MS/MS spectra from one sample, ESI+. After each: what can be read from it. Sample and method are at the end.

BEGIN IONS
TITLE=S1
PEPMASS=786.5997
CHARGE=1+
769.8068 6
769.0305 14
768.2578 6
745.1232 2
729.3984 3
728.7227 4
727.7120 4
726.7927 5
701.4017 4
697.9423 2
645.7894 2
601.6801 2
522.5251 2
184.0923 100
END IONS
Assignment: Best ion formula, uncertain: C44H85NO8P+. Much of the strong signal is not assigned to this ion. It comes off at 88.4 min.

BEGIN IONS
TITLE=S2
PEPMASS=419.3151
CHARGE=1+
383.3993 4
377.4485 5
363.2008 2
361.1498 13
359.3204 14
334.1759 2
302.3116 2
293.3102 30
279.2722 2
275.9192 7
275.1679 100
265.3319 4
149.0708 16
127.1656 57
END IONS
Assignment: Best ion formula, uncertain: C26H43O4+. Much of the strong signal is not assigned to this ion. It comes off at 88.4 min.

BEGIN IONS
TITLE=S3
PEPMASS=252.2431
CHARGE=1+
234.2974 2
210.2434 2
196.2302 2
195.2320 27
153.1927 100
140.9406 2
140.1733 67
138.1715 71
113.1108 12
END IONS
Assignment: The ion is C15H30N3+. This scan alone may not settle the call. Much of the strong signal is not assigned to this ion. It comes off at 88.5 min.

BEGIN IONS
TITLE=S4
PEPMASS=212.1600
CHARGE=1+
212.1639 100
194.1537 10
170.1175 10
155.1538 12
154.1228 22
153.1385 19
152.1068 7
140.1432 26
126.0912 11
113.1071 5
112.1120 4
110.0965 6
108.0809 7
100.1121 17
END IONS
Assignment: Unknown. It comes off at 88.6 min.

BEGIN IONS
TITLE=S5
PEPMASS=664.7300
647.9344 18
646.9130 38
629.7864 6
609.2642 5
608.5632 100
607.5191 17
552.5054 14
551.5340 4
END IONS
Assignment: Likely inorganic or metal-containing ion. It comes off at 88.9 min.

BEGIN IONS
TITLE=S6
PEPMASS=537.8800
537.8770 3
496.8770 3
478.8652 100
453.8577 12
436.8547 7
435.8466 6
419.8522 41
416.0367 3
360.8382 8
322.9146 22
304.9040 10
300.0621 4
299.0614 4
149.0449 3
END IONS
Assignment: Likely inorganic or metal-containing ion. It comes off at 88.9 min.

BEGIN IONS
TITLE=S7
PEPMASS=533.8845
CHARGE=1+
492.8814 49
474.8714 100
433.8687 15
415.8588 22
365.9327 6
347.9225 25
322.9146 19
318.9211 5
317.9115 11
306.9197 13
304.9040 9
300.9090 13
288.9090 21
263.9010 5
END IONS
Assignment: Likely inorganic or metal-containing ion. It comes off at 88.5 min.

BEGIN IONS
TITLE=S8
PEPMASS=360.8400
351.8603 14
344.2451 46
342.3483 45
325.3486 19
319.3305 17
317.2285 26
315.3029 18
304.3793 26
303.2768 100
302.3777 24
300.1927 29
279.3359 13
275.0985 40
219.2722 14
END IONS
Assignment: Likely inorganic or metal-containing ion. This scan alone may not settle the call. It comes off at 88.6 min.

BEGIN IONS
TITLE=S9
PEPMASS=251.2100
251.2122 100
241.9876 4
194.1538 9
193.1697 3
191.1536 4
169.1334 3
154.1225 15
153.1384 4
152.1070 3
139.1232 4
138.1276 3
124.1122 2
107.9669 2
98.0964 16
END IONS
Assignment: Tentative formulas, best first: C15H27N2O+ (81% of fragment height). If right, neutral C15H26N2O, [M+H]+. Assuming C15H27N2O+: main product ions: 194.1538 C12H20NO+, 193.1697 C12H21N2+, 191.1536 C12H19N2+, 169.1334 C9H17N2O+, 154.1225 C9H16NO+, 153.1384 C9H17N2+, 152.1070 C9H14NO+, 139.1232 C8H15N2+, 138.1276 C9H16N+, 124.1122 C8H14N+, 98.0964 C6H12N+. It comes off at 88.6 min.

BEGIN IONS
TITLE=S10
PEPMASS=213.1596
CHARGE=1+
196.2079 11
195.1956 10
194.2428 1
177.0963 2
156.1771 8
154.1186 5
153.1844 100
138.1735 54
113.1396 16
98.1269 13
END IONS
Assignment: The ion is C11H21N2O2+. This scan alone may not settle the call. Much of the strong signal is not assigned to this ion. It comes off at 88.5 min.

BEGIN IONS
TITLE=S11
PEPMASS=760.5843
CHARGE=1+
743.8892 4
743.2266 6
742.4247 9
702.7070 3
700.8743 3
675.3805 3
524.7444 4
505.2504 6
504.3977 4
503.1992 3
496.5223 2
283.1300 3
281.0900 4
184.1117 100 C13H14N+
END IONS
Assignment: Likely the lipid PC 34:1 (C42H82NO8P, [M+H]+). It comes off at 88.1 min.

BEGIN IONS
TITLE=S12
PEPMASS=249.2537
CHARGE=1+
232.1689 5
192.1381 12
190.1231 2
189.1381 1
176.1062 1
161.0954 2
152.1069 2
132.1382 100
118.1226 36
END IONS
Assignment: Fragments with one fitting formula: 132.1382 C7H18NO+, 118.1226 C6H16NO+. It comes off at 88.8 min.

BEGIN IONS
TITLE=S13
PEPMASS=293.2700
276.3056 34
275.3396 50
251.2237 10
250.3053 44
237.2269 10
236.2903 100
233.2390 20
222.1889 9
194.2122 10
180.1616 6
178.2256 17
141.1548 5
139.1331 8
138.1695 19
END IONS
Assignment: The ion is C17H33N4+. This scan alone may not settle the call. Much of the strong signal is not assigned to this ion. It comes off at 88.7 min.

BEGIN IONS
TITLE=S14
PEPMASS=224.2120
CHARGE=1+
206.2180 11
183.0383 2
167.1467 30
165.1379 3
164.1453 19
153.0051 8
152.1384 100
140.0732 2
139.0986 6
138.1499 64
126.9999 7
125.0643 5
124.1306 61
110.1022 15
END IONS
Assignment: The ion is C13H26N3+. This scan alone may not settle the call. Much of the strong signal is not assigned to this ion. It comes off at 88.3 min.

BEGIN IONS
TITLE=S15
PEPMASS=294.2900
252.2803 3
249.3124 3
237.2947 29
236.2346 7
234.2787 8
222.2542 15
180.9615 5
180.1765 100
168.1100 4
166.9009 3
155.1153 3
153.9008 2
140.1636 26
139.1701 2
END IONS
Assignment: The ion is C18H36N3+. This scan alone may not settle the call. It comes off at 88.2 min.

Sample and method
Source: Homo sapiens
Mass spectrometer: LTQ Orbitrap Velos
Method: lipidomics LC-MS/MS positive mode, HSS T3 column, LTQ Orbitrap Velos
Treatment: mock infection
Time: 24 h
Material: primary human airway epithelial cells
Data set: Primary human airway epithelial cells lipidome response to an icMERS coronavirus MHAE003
